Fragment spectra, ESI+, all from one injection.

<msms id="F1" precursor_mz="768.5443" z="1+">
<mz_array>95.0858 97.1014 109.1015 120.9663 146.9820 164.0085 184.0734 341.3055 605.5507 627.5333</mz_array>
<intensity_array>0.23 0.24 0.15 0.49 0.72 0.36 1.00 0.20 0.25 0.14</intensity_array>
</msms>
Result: Fragments with one fitting formula: 109.1015 C8H13+, 97.1014 C7H13+, 95.0858 C7H11+. It comes off at 59.3 min.

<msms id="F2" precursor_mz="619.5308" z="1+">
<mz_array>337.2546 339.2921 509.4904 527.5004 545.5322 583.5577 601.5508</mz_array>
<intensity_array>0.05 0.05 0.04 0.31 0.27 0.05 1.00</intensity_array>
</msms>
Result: Composition C39H71O5+; not identified further. This scan alone may not settle the call. Some main peaks are unassigned, so the spectrum may be mixed. It comes off at 58.5 min.

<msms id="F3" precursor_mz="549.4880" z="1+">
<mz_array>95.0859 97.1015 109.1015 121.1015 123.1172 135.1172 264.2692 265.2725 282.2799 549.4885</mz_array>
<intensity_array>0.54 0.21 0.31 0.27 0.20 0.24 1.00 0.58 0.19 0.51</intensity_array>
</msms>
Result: Composition C35H65O4+; not identified further. This scan alone may not settle the call. Estimated probability 0.95. It comes off at 57.7 min.
Assigned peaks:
95.0859 = C7H11+
97.1015 = C7H13+
109.1015 = C8H13+
121.1015 = C9H13+
123.1172 = C9H15+
135.1172 = C10H15+
549.4885 = C35H65O4+ precursor

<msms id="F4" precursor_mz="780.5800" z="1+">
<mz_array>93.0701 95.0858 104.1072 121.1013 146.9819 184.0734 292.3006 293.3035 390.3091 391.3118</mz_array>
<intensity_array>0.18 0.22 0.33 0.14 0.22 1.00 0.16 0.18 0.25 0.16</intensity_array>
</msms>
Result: Fragments with one fitting formula: 121.1013 C9H13+, 104.1072 C5H14NO+, 95.0858 C7H11+, 93.0701 C7H9+. It comes off at 57.1 min.

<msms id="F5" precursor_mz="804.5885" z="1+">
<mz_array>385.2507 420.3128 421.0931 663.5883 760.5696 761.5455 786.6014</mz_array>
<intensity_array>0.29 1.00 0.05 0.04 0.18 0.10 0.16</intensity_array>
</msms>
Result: Composition C47H83NO7P+; not identified further. Class: Glycerophospholipids. This scan alone may not settle the call. Estimated probability 0.98. It comes off at 59.8 min.
Assigned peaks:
385.2507 = C21H38O4P+
420.3128 = C25H42NO4+

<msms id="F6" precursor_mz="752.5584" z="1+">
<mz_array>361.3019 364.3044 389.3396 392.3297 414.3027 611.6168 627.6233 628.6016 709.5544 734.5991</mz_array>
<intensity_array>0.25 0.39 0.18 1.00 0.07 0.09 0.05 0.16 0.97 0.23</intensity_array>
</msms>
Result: Tentative composition C43H79NO7P+. Class: Glycerophospholipids. Estimated probability 0.76. It comes off at 60.7 min.
Assigned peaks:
392.3297 = C21H47NO3P+
414.3027 = C26H40NO3+
628.6016 = C42H78NO2+ loss of CHO5P
709.5544 = C42H78O6P+ loss of HNCO

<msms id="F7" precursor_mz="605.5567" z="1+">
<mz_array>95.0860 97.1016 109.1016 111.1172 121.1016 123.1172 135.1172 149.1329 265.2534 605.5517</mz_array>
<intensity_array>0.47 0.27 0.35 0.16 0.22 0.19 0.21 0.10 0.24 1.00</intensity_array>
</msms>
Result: Fragments with one fitting formula: 149.1329 C11H17+, 135.1172 C10H15+, 123.1172 C9H15+, 121.1016 C9H13+, 111.1172 C8H15+, 109.1016 C8H13+, 97.1016 C7H13+, 95.0860 C7H11+. It comes off at 58.3 min.

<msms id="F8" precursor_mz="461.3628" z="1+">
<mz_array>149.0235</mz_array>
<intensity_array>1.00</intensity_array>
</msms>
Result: Tentatively 1-O-decyl 2-O-undecyl benzene-1,2-dicarboxylate, CCCCCCCCCCCOC(=O)c1ccccc1C(=O)OCCCCCCCCCC or a related isomer (C29H48O4, [M+H]+). Class: Benzene and substituted derivatives. Estimated probability 0.51. It comes off at 58.7 min.
Assigned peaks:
149.0235 = C8H5O3+
Candidates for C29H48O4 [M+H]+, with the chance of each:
1-O-decyl 2-O-undecyl benzene-1,2-dicarboxylate, CCCCCCCCCCCOC(=O)c1ccccc1C(=O)OCCCCCCCCCC, p=33%
1-O-decyl 2-O-(9-methyldecyl) benzene-1,2-dicarboxylate, CCCCCCCCCCOC(=O)c1ccccc1C(=O)OCCCCCCCCC(C)C, p=10%
2-O-(8-methylnonyl) 1-O-undecyl benzene-1,2-dicarboxylate, CCCCCCCCCCCOC(=O)c1ccccc1C(=O)OCCCCCCCC(C)C, p=6%
CC(C)CCCCCCCCCCOC(=O)c1ccccc1C(=O)OCCCCCC(C)C, p=4%
CC(C)CCCCCCCCOC(=O)c1ccccc1C(=O)OCCCCCCCC(C)C, p=3%
other, p=44%

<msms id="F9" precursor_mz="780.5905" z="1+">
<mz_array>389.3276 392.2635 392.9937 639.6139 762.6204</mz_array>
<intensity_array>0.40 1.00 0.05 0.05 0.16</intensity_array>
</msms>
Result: Tentative composition C45H83NO7P+. This scan alone may not settle the call. Estimated probability 0.73. It comes off at 60.2 min.

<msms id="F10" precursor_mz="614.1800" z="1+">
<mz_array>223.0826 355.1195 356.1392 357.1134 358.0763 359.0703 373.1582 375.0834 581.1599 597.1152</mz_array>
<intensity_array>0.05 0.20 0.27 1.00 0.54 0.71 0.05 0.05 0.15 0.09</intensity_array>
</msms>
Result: Formula candidates: C29H32N3O10S+ (score 0.09, explains 90%). It comes off at 57.5 min.

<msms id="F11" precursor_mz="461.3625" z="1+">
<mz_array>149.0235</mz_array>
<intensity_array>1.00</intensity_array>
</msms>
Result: C29H49O4+; most likely C29H48O4 as [M+H]+. No structure assigned. Class: Benzene and substituted derivatives. This scan alone may not settle the call. Estimated probability 0.86. It comes off at 57.2 min.
Assigned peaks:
149.0235 = C8H5O3+
Candidates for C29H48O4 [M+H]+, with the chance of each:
1-O-decyl 2-O-undecyl benzene-1,2-dicarboxylate, CCCCCCCCCCCOC(=O)c1ccccc1C(=O)OCCCCCCCCCC, p=13%
2-henicosoxycarbonylbenzoic acid, CCCCCCCCCCCCCCCCCCCCCOC(=O)c1ccccc1C(=O)O, p=8%
other, p=79%

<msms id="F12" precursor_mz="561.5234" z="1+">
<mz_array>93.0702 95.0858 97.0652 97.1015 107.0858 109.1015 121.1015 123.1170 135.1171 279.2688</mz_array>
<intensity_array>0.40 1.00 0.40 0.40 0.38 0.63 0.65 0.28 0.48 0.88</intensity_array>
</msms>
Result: C37H69O3+; most likely C37H68O3 as [M+H]+. No structure assigned. Estimated probability 0.81. It comes off at 57.2 min.
Assigned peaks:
93.0702 = C7H9+
95.0858 = C7H11+
97.0652 = C6H9O+
97.1015 = C7H13+
107.0858 = C8H11+
109.1015 = C8H13+
121.1015 = C9H13+
123.1170 = C9H15+
135.1171 = C10H15+
279.2688 = C19H35O+

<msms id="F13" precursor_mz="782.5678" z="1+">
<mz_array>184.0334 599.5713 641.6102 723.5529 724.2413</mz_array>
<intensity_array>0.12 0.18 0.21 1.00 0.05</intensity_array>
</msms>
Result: [M+Na]+ of PC 34:1, C42H82NO8P. This scan alone may not settle the call. Estimated probability 0.90. It comes off at 56.9 min.
Assigned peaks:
641.6102 = C40H81O5+ loss of C2HNNaO3P

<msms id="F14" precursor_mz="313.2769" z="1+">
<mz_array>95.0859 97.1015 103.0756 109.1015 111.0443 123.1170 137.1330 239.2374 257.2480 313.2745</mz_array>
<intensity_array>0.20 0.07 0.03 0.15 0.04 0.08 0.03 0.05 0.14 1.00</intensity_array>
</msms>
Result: Fragments with one fitting formula: 111.0443 C6H7O2+, 109.1015 C8H13+, 103.0756 C5H11O2+, 97.1015 C7H13+, 95.0859 C7H11+. It comes off at 58.4 min.

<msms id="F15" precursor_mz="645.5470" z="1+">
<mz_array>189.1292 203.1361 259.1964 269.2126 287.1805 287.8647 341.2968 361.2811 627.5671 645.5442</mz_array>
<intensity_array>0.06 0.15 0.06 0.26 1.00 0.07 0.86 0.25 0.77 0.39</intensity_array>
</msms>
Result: Composition C41H73O5+; not identified further. This scan alone may not settle the call. It comes off at 60.6 min.

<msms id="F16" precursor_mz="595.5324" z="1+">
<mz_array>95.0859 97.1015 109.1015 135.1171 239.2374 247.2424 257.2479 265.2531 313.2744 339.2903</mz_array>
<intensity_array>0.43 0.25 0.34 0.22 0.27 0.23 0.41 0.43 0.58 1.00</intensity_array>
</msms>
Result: C37H71O5+; most likely C37H70O5 as [M+H]+. No structure assigned. Class: Glycerolipids. Estimated probability 0.94. It comes off at 60.2 min.
Assigned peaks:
95.0859 = C7H11+
97.1015 = C7H13+
109.1015 = C8H13+
135.1171 = C10H15+
239.2374 = C16H31O+
247.2424 = C18H31+
257.2479 = C16H33O2+
265.2531 = C18H33O+
313.2744 = C19H37O3+
339.2903 = C21H39O3+

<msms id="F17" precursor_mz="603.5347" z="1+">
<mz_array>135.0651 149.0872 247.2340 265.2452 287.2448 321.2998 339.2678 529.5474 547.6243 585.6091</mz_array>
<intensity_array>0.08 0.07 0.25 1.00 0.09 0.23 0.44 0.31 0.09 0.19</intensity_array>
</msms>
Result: Tentative composition C39H71O4+. Some main peaks are unassigned, so the spectrum may be mixed. It comes off at 60.5 min.

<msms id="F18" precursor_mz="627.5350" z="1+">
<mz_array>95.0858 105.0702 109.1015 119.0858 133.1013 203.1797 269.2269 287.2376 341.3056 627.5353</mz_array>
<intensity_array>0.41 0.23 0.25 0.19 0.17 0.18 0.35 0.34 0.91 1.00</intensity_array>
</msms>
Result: Tentative composition C41H71O4+. It comes off at 60.6 min.
Assigned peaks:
95.0858 = C7H11+
105.0702 = C8H9+
109.1015 = C8H13+
119.0858 = C9H11+
133.1013 = C10H13+
203.1797 = C15H23+
269.2269 = C20H29+
287.2376 = C20H31O+
341.3056 = C21H41O3+
627.5353 = C41H71O4+ precursor

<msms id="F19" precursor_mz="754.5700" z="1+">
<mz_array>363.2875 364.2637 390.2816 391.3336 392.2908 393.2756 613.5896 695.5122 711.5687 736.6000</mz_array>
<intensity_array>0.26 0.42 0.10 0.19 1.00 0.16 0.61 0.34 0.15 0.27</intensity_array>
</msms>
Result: Tentative composition C41H82NNaO7P+. The call may need more than this one scan. Estimated probability 0.60. It comes off at 60.0 min.
Assigned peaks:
363.2875 = C21H40NaO3+
364.2637 = C25H34NO+
613.5896 = C40H78NaO2+ loss of CH4NO5P
711.5687 = C40H81NaO6P+ loss of HNCO

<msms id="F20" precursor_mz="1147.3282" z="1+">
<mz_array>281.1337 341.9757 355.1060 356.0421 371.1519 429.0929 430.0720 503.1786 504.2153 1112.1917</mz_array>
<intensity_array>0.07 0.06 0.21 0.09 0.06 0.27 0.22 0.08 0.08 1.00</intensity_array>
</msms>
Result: Tentative composition C54H60NaO26+. Some main peaks are unassigned, so the spectrum may be mixed. It comes off at 58.9 min.

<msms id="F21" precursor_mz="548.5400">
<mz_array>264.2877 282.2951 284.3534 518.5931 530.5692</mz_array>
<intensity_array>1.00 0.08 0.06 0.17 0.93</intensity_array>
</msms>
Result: Composition C36H70NO2+; not identified further. This scan alone may not settle the call. Some main peaks are unassigned, so the spectrum may be mixed. It comes off at 57.8 min.

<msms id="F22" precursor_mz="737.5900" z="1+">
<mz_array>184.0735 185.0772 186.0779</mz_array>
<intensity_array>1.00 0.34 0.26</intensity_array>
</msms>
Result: Tentatively the lipid PC O-32:0;O (C40H82NO8P, [M+H]+). The selected precursor is its M+1 isotope peak. Estimated probability 0.58. It comes off at 56.4 min.

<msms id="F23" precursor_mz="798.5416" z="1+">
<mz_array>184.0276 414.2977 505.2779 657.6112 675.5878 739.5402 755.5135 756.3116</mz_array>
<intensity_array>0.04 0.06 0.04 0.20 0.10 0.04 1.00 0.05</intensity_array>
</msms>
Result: Composition C45H78NNaO7P+; not identified further. This scan alone may not settle the call. Some main peaks are unassigned, so the spectrum may be mixed. It comes off at 57.0 min.

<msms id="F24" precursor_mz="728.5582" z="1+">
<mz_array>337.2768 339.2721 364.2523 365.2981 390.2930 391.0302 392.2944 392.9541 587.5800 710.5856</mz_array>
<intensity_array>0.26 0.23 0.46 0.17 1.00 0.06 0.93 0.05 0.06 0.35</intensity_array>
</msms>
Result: Tentative composition C41H79NO7P+. Estimated probability 0.79. It comes off at 58.5 min.
Assigned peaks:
337.2768 = C24H35N+•
587.5800 = C40H75O2+ loss of CH4NO5P

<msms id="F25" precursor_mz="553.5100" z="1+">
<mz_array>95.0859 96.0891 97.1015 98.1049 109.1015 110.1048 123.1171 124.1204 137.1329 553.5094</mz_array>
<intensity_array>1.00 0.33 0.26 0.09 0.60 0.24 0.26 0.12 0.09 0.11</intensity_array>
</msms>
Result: Fragments with one fitting formula: 137.1329 C10H17+, 123.1171 C9H15+, 109.1015 C8H13+, 97.1015 C7H13+, 95.0859 C7H11+. It comes off at 59.9 min.

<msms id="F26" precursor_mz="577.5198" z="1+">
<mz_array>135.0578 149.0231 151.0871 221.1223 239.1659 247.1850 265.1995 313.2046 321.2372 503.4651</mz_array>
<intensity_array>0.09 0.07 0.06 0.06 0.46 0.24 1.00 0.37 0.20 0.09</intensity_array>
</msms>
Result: Composition C37H69O4+; not identified further. This scan alone may not settle the call. It comes off at 60.1 min.

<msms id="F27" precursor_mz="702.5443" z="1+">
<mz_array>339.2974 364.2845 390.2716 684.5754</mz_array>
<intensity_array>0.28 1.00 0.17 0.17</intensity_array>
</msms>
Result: C39H77NO7P+; most likely C39H76NO7P as [M+H]+. No structure assigned. Class: Glycerophospholipids. This scan alone may not settle the call. Estimated probability 0.92. It comes off at 58.2 min.
Assigned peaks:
364.2845 = C22H38NO3+

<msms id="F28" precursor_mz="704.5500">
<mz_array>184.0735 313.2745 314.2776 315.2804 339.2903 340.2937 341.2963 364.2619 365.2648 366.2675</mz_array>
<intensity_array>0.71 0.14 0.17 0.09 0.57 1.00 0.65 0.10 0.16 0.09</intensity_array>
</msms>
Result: Tentative composition C39H77NO7P+. Class: Glycerophospholipids. The selected precursor is its M+2 isotope peak. Estimated probability 0.88. It comes off at 57.1 min.

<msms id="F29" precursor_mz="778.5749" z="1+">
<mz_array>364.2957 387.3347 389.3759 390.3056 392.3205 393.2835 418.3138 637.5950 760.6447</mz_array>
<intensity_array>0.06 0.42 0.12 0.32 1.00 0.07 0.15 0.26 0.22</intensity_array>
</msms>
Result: Tentative composition C45H81NO7P+. Estimated probability 0.64. It comes off at 57.8 min.
Assigned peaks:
637.5950 = C44H77O2+ loss of CH4NO5P

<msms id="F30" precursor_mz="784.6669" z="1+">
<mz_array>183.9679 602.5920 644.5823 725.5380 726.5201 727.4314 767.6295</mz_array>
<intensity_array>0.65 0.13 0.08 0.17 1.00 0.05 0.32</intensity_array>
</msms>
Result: Composition C46H90NO8+; not identified further. This scan alone may not settle the call. Some main peaks are unassigned, so the spectrum may be mixed. It comes off at 60.3 min.

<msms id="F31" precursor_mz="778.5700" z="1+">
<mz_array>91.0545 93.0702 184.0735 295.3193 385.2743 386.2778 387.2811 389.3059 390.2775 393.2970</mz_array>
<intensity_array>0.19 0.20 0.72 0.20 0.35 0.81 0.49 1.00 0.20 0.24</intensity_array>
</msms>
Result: Fragments with one fitting formula: 93.0702 C7H9+, 91.0545 C7H7+. It comes off at 56.7 min.

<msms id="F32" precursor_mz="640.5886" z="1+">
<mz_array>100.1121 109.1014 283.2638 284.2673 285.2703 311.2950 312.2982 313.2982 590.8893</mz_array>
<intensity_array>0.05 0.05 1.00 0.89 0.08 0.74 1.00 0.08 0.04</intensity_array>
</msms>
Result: Composition C39H78NO5+; not identified further. It comes off at 60.1 min.

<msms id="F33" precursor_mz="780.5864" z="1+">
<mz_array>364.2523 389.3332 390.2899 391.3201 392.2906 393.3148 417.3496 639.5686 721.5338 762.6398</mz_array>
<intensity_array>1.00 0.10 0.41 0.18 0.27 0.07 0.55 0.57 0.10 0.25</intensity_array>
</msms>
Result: Tentative composition C45H83NO7P+. This scan alone may not settle the call. Estimated probability 0.79. It comes off at 59.2 min.
Assigned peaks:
391.3201 = C25H43O3+
417.3496 = C24H50O3P+

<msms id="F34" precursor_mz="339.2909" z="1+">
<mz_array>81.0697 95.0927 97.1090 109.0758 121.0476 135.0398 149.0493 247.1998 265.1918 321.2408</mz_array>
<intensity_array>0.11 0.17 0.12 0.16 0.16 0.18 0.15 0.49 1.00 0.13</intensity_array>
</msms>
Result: Composition C21H39O3+; not identified further. This scan alone may not settle the call. Some main peaks are unassigned, so the spectrum may be mixed. It comes off at 60.2 min.

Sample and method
Species: Mus musculus
Instrument: LTQ Orbitrap Velos
Study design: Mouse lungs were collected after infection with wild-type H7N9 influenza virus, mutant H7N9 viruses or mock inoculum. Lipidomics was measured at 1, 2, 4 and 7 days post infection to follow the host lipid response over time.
Sample metadata: time: 2 days; method: lipidomics LC-MS/MS positive mode, LTQ Orbitrap Velos; material: lung
Data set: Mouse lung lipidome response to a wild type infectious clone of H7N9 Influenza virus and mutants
